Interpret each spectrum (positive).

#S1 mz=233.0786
69.0702 2
74.0602 2
79.0543 2
86.0601 9
95.0855 2
97.0649 13 C6H9O+
99.0442 6 C5H7O2+
103.0543 4 C8H7+
109.1012 2
131.0495 100 C9H7O+
132.0527 4
164.9302 4
193.9306 2
233.0785 93 C11H14NaO4+ precursor
Result: Best ion formula, uncertain: C11H14NaO4+. This scan alone may not settle the call. (p = 0.72). Eluted at 192 s.

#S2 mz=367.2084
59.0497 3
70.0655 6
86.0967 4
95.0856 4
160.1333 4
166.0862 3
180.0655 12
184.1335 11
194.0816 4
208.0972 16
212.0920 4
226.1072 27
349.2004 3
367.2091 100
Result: Small ions: 160.1333 C8H18NO2+, 95.0856 C7H11+, 86.0967 C5H12N+, 70.0655 C4H8N+, 59.0497 C3H7O+. Possible markers: 86.0967 (leucine or isoleucine immonium), 70.0655 (proline immonium). Eluted at 192 s.

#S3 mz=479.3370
81.0700 14 C6H9+
95.0855 100 C7H11+
107.0857 16 C8H11+
113.0962 41 C7H13O+
121.1014 37 C9H13+
139.1121 33 C9H15O+
141.1277 16 C9H17O+
191.1071 18 C12H15O2+
209.1173 22 C12H17O3+
227.1427 16 C16H19O+
267.1741 24
285.1849 46
303.1956 64 C19H27O3+
479.3366 81 C28H47O6+ precursor
Result: Ion C28H47O6+, likely [M+H]+ of C28H46O6; structure open. Class: Steroids and steroid derivatives. (p = 0.80). Eluted at 193 s.
Possible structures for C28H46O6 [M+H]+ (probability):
  7% CC(C)(O)CCCC(O)C(C)(O)C1CCC2C3=CC(=O)C4CC(O)C(O)CC4(C)C3CCC21C (in silico)
  4% CC(C)C(C)CC(O)C(C)(O)C1CCC2(O)C3=CC(=O)C4CC(O)C(O)CC4(C)C3CCC12C
  3% CC(C)(C)CCC(O)C(C)(O)C1CCC2(O)C3=CC(=O)C4CC(O)C(O)CC4(C)C3CCC12C
  86% other
